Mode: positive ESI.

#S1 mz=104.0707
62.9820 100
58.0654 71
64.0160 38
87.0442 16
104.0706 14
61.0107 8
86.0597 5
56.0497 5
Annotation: Likely formula C4H9NO2 ([M+H]+, ion C4H10NO2+). Some main peaks are unassigned, so the spectrum may be mixed. The spectrum may be mixed. Elutes at 11.6 min. CE 40.

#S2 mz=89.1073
72.0809 100 C4H10N+ (loss of NH3)
72.0443 5
Annotation: Likely formula C4H12N2 ([M+H]+, ion C4H13N2+). The spectrum may be mixed. Elutes at 11.7 min. CE 40.
Structure candidates for C4H12N2 [M+H]+, most likely first: Putrescine, NCCCCN (0.36) | 1,1-Dimethylethylenediamine, CN(C)CCN (0.04) | none of these (0.60)

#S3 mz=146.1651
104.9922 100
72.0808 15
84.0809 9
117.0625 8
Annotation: Ion formula C7H20N3+; adduct and structure open. A better scan would help confirm this. Some main peaks are unassigned, so the spectrum may be mixed. The spectrum may be mixed. Elutes at 11.7 min. CE 40.

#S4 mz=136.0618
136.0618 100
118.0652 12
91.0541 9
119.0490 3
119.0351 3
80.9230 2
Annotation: Ion formula C5H6N5+; adduct and structure open. Possibly formed in the source. The spectrum may be mixed. Elutes at 11.7 min. CE 40.

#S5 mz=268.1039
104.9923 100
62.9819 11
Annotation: [M+H]+ of C10H13N5O4; probably Adenosine, Nc1ncnc2c1ncn2C1OC(CO)C(O)C1O or a near isomer. Elutes at 11.7 min. CE 40.
Structure candidates for C10H13N5O4 [M+H]+, most likely first: Adenosine, Nc1ncnc2c1ncn2C1OC(CO)C(O)C1O (0.36) | none of these (0.64)

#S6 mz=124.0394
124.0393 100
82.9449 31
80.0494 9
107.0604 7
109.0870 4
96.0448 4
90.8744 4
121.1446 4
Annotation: Ion formula C6H6NO2+; adduct and structure open. Elutes at 11.8 min. CE 40.

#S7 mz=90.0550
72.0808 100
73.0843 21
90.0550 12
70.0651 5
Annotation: Ion formula C3H8NO2+; adduct and structure open. Some main peaks are unassigned, so the spectrum may be mixed. Elutes at 11.9 min. CE 40.

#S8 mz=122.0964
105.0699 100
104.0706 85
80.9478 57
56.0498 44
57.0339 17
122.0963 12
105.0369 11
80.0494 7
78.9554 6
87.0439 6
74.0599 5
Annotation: Likely formula C8H11N ([M+H]+, ion C8H12N+). The spectrum may be mixed. Elutes at 11.9 min. CE 40.

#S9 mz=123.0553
123.0553 100 C6H7N2O+ (precursor)
80.0494 13 C5H6N+ (loss of HNCO)
78.9557 5
106.0733 3
96.0441 2 C5H6NO+ (loss of HCN)
105.0693 2
78.0341 2 C5H4N+ (loss of CH3NO)
82.9448 1
71.9708 1
104.0705 1
92.8817 1
66.9885 1
95.9338 1
84.0675 1
Annotation: Tentatively Nicotinamide, NC(=O)c1cccnc1 (C6H6N2O, [M+H]+). A better scan would help confirm this. Elutes at 11.9 min. CE 40.
Structure candidates for C6H6N2O [M+H]+, most likely first: Nicotinamide, NC(=O)c1cccnc1 (0.57) | Isonicotinamide, NC(=O)c1ccncc1 (0.12) | 4H-pyrrolo[1,2-e][1,2,5]oxadiazine, C1=NOc2cccn2C1 (0.06) | none of these (0.25)

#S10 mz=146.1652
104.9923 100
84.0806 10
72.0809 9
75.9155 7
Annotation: Best ion formula, uncertain: C7H20N3+. Some main peaks are unassigned, so the spectrum may be mixed. The spectrum may be mixed. Elutes at 11.9 min. CE 40.

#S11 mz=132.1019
86.0965 100 C5H12N+ (loss of CH2O2)
69.0700 5 C5H9+ (loss of CH5NO2)
Annotation: Likely formula C6H13NO2 ([M+H]+, ion C6H14NO2+). Class: Carboxylic acids and derivatives. Elutes at 11.9 min. CE 40.
Structure candidates for C6H13NO2 [M+H]+, most likely first: Norleucine, CCCCC(N)C(=O)O (0.30) | Leucine, CC(C)CC(N)C(=O)O (0.10) | Isoleucine, CCC(C)C(N)C(=O)O (0.03) | none of these (0.57)

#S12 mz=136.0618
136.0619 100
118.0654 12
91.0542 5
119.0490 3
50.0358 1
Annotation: Best ion formula, uncertain: C5H6N5+. Possibly formed in the source. Elutes at 11.9 min. CE 40.

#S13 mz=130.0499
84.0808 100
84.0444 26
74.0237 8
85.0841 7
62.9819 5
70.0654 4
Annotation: Ion formula C5H8NO3+; adduct and structure open. Some main peaks are unassigned, so the spectrum may be mixed. Elutes at 12.0 min. CE 40.

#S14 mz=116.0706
70.0652 100 C4H8N+ (loss of CH2O2)
116.0706 31 C5H10NO2+ (precursor)
Annotation: [M+H]+ of C5H9NO2; probably Proline, O=C(O)C1CCCN1 or a near isomer. Elutes at 12.1 min. CE 40.
Structure candidates for C5H9NO2 [M+H]+, most likely first: Proline, O=C(O)C1CCCN1 (0.46) | none of these (0.54)

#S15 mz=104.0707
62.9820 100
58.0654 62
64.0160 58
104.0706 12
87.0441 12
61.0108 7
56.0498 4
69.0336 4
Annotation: Likely formula C4H9NO2 ([M+H]+, ion C4H10NO2+). Some main peaks are unassigned, so the spectrum may be mixed. The spectrum may be mixed. Elutes at 12.1 min. CE 40.

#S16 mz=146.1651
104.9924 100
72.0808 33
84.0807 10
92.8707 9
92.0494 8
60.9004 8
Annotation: Best ion formula, uncertain: C7H20N3+. Some main peaks are unassigned, so the spectrum may be mixed. The spectrum may be mixed. Elutes at 12.1 min. CE 40.

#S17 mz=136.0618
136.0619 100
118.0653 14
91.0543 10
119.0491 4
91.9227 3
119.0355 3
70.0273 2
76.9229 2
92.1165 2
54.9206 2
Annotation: Ion formula C5H6N5+; adduct and structure open. Elutes at 12.2 min. CE 40.

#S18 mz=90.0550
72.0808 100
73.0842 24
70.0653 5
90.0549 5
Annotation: Ion formula C3H8NO2+; adduct and structure open. Some main peaks are unassigned, so the spectrum may be mixed. Elutes at 12.3 min. CE 40.

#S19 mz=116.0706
70.0652 100 C4H8N+ (loss of CH2O2)
116.0707 30 C5H10NO2+ (precursor)
Annotation: [M+H]+ of C5H9NO2; probably Proline, O=C(O)C1CCCN1 or a near isomer. Elutes at 12.3 min. CE 40.
Structure candidates for C5H9NO2 [M+H]+, most likely first: Proline, O=C(O)C1CCCN1 (0.46) | none of these (0.54)

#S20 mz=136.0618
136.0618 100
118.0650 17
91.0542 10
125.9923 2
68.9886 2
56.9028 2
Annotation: Best ion formula, uncertain: C5H6N5+. A better scan would help confirm this. The spectrum may be mixed. Elutes at 12.4 min. CE 40.

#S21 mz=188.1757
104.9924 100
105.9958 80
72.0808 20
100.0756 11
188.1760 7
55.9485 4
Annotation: Best ion formula, uncertain: C9H22N3O+. Some main peaks are unassigned, so the spectrum may be mixed. The spectrum may be mixed. Elutes at 12.4 min. CE 40.

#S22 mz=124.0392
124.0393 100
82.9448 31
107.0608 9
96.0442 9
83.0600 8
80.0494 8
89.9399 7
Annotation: Ion formula C6H6NO2+; adduct and structure open. The spectrum may be mixed. Elutes at 12.5 min. CE 40.

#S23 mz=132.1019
86.0965 100 C5H12N+ (loss of CH2O2)
Annotation: Likely formula C6H13NO2 ([M+H]+, ion C6H14NO2+). Elutes at 12.5 min. CE 40.
Structure candidates for C6H13NO2 [M+H]+, most likely first: Leucine, CC(C)CC(N)C(=O)O (0.36) | Isoleucine, CCC(C)C(N)C(=O)O (0.09) | 3-aminopentan-3-yl formate, CCC(N)(CC)OC=O (0.03) | none of these (0.52)

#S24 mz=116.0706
70.0652 100 C4H8N+ pyrrolinium (proline/pyrrolidine immonium)
116.0707 30 C5H10NO2+ (precursor)
Annotation: [M+H]+ of C5H9NO2, probably Proline, O=C(O)C1CCCN1. A better scan would help confirm this. Elutes at 12.5 min. CE 40.
Structure candidates for C5H9NO2 [M+H]+, most likely first: Proline, O=C(O)C1CCCN1 (0.82) | none of these (0.18)

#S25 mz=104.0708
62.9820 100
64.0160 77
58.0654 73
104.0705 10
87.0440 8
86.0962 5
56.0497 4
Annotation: Likely formula C4H9NO2 ([M+H]+, ion C4H10NO2+). Some main peaks are unassigned, so the spectrum may be mixed. Elutes at 12.5 min. CE 40.

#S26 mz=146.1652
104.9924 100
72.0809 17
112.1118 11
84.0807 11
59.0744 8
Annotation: Likely formula C7H19N3 ([M+H]+, ion C7H20N3+). Some main peaks are unassigned, so the spectrum may be mixed. The spectrum may be mixed. Elutes at 12.6 min. CE 40.

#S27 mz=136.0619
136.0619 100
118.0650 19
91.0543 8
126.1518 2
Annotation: Ion formula C5H6N5+; adduct and structure open. A better scan would help confirm this. The spectrum may be mixed. Elutes at 12.6 min. CE 40.

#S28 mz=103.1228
86.0965 100 C5H12N+ (loss of NH3)
62.9819 44
58.0653 17 C3H8N+ (loss of C2H7N)
Annotation: [M+H]+ of C5H14N2, probably Cadaverine, NCCCCCN. Elutes at 12.6 min. CE 40.
Structure candidates for C5H14N2 [M+H]+, most likely first: Cadaverine, NCCCCCN (0.72) | none of these (0.28)

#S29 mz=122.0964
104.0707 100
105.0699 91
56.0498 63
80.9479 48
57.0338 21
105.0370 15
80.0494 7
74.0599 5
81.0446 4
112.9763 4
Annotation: Likely formula C8H11N ([M+H]+, ion C8H12N+). The spectrum may be mixed. Elutes at 12.6 min. CE 40.

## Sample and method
Sample origin: Mus musculus
MS platform: Thermo Q Exactive Orbitrap
Extract: 80% methanol
Material: T cells
This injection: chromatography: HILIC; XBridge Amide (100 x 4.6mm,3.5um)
